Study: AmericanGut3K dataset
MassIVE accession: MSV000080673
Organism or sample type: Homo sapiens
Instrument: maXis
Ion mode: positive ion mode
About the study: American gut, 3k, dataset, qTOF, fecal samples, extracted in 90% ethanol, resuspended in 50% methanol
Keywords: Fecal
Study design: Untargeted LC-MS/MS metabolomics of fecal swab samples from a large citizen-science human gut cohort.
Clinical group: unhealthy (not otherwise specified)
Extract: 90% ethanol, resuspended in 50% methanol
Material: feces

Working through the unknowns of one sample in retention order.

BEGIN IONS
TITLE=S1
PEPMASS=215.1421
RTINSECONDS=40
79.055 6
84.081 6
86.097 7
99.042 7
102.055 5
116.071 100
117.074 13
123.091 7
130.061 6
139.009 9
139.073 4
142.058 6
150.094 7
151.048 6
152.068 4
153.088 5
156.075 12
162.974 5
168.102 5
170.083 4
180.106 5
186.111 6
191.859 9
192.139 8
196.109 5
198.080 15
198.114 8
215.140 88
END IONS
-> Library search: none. Formula: undetermined. Low-mass fragments fit 79.055 C6H7+.

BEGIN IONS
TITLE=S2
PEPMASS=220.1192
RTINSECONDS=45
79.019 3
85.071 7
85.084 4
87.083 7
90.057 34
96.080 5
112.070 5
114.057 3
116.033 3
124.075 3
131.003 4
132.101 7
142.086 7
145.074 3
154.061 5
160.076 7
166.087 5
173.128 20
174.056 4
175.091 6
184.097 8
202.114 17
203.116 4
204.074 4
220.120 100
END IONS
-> Ion formula probably C9H18NO5+.

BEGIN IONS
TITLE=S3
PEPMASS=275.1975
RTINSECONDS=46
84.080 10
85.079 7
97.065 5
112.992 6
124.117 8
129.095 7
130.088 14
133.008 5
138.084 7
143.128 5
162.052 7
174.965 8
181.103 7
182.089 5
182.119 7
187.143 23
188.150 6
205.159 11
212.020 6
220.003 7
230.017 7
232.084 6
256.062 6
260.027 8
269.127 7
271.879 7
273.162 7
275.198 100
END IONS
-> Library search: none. Formula: undetermined. Low-mass fragments fit 84.080 C5H10N+.

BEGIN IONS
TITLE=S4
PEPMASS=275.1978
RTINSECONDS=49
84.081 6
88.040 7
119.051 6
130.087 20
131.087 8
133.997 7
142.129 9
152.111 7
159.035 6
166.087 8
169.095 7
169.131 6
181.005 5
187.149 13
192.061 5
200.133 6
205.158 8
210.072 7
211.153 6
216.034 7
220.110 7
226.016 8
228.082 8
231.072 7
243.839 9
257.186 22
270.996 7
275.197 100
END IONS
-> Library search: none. Formula: undetermined. Low-mass fragments fit 130.087 C6H12NO2+, 88.040 C3H6NO2+, 84.081 C5H10N+.

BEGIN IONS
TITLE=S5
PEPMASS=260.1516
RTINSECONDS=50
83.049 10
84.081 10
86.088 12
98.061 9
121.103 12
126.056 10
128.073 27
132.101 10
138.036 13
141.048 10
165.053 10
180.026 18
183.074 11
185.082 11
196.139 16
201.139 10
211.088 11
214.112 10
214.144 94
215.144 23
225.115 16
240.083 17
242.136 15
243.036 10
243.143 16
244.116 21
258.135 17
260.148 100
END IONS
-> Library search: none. Formula: undetermined. Losses from the precursor: H2O + NH3 to 225.115, C2H6O to 214.112. Low-mass fragments fit 126.056 C6H8NO2+, 84.081 C5H10N+.

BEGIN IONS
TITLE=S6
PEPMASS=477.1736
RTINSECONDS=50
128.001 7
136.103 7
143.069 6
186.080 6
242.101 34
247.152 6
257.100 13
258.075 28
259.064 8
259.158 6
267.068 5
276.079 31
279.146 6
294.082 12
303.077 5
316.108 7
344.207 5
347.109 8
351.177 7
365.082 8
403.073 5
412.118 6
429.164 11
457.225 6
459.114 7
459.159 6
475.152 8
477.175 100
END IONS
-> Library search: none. Tentative formulas, best first: C23H24F3N4O4+ (79% of fragment height).

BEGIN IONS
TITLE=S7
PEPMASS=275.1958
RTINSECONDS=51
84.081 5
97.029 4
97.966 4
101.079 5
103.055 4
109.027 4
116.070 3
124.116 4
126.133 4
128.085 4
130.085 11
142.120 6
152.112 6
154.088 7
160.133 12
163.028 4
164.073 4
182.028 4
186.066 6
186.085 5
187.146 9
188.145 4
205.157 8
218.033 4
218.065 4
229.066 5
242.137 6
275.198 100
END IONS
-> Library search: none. Formula: undetermined. Low-mass fragments fit 116.070 C5H10NO2+, 84.081 C5H10N+.

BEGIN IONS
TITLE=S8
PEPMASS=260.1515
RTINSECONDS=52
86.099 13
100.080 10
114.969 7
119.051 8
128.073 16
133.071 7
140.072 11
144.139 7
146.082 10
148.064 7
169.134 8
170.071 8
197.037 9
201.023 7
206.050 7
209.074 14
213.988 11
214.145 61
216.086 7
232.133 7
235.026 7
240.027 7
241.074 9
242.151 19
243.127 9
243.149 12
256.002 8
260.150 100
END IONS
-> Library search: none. Formula: undetermined. Losses from the precursor: NH3 to 243.127. Low-mass fragments fit 146.082 C6H12NO3+, 144.139 C8H18NO+.
